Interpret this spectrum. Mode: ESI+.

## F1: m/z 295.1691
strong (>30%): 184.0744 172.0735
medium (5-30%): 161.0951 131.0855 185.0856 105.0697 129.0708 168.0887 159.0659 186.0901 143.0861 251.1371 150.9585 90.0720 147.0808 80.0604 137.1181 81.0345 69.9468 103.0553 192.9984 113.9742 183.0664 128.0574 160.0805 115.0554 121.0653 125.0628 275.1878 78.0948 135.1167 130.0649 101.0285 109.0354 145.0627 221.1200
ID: By mass alone: 143.0861 C11H11+, 135.1167 C10H15+, 131.0855 C10H11+, 129.0708 C10H9+, 115.0554 C9H7+, 105.0697 C8H9+, 103.0553 C8H7+, 81.0345 C5H5O+. Retention 426 s.

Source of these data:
Study organism: Homo sapiens
Acquired on: maXis
Preparation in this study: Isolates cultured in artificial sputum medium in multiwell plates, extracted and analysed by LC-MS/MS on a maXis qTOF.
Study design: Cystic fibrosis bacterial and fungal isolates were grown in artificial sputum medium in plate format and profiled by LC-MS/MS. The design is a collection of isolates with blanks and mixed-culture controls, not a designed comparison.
Sample metadata: material: culture; medium: artificial sputum medium
Project: CF Strains ASM Media
